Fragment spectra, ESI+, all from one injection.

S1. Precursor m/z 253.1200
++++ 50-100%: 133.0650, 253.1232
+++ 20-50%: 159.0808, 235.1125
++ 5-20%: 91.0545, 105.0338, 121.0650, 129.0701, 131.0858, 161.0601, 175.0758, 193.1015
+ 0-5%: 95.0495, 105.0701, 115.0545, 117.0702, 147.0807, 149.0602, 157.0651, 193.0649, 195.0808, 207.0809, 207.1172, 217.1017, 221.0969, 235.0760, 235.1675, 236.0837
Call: By mass alone: 131.0858 C10H11+, 129.0701 C10H9+, 121.0650 C8H9O+, 117.0702 C9H9+, 91.0545 C7H7+. Often a marker: 91.0545 (benzyl or tropylium); isomers are possible. tR 9.1 min.

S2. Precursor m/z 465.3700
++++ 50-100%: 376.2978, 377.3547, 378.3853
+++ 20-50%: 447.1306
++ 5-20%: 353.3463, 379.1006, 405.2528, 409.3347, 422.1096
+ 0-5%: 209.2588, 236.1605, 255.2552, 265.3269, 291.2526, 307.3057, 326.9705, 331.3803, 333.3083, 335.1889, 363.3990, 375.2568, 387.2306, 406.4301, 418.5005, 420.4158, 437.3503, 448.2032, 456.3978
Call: Ion formula probably C30H50NaO2+. Some main peaks are unassigned, so the spectrum may be mixed. tR 8.5 min.

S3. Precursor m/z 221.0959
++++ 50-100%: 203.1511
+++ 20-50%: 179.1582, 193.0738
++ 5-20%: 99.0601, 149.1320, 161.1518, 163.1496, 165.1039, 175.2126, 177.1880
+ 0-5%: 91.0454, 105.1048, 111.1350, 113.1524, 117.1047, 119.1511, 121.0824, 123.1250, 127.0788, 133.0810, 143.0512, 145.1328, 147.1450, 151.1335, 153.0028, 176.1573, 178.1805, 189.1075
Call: The ion is C16H13O+. This scan alone may not settle the call. Some main peaks are unassigned, so the spectrum may be mixed. tR 8.6 min.

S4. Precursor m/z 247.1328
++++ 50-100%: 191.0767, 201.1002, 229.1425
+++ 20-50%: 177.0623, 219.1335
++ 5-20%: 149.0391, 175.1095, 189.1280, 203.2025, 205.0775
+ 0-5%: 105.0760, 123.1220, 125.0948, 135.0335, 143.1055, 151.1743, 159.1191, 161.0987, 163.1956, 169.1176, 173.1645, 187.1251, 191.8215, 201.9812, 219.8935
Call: The ion is C15H19O3+. This scan alone may not settle the call. Some main peaks are unassigned, so the spectrum may be mixed. tR 9.4 min.

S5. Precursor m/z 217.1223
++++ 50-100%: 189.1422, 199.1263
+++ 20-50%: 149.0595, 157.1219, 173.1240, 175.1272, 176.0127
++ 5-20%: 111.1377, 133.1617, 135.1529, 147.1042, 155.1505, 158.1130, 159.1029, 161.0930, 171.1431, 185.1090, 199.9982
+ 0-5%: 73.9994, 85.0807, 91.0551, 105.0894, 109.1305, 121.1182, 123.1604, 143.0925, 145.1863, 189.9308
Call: Ion formula probably C14H17O2+. This ion alone may not settle the call. Some main peaks are unassigned, so the spectrum may be mixed. tR 9.1 min.

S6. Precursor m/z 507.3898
++++ 50-100%: 132.0765 [C4H10N3O2+]
++ 5-20%: 376.3004 [C27H38N+], 447.3542, 456.3745, 489.3526, 490.4408
+ 0-5%: 130.1319, 157.0988, 319.3145, 327.3075, 375.3529, 377.3500, 387.1277, 406.2921, 407.2694, 413.1233, 419.2128, 420.3830 [C27H50NO2+ loss of CHN3O2], 433.2825, 440.7400, 448.3202, 449.4202, 462.7189, 463.3313, 464.4439, 471.4705, 472.2828, 496.1736
Call: Ion formula probably C28H51N4O4+. tR 8.5 min.

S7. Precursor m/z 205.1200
++++ 50-100%: 205.1224 [C13H17O2+ (precursor)]
+++ 20-50%: 177.1276 [C12H17O+ loss of CO]
++ 5-20%: 135.0806 [C9H11O+ loss of C4H6O], 149.0963 [C10H13O+ loss of C3H4O], 177.0913 [C11H13O2+ loss of C2H4]
+ 0-5%: 107.0494 [C7H7O+ loss of C6H10O], 121.0648, 149.0598 [C9H9O2+ loss of C4H8], 159.0807 [C11H11O+ loss of C2H6O], 161.0959, 163.1118 [C11H15O+ loss of C2H2O], 176.0834, 187.1119 [C13H15O+ loss of H2O], 190.0780, 203.0857
Call: C13H17O2+; most likely C13H16O2 as [M+H]+. No structure assigned. tR 8.7 min.

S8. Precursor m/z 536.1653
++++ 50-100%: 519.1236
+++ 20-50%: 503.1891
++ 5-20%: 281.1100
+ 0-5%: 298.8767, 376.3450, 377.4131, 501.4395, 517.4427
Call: Reads as siloxane background ion. This scan alone may not settle the call. tR 8.9 min.

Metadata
Organism: Homo sapiens
MS platform: LTQ Orbitrap Velos
Sample: extract: MPLEx chloroform/methanol, lipid phase; material: primary human airway epithelial cells; treatment: mock infection; time: 36 h; method: lipidomics, positive mode, LC-MS/MS, LTQ Orbitrap Velos
Study: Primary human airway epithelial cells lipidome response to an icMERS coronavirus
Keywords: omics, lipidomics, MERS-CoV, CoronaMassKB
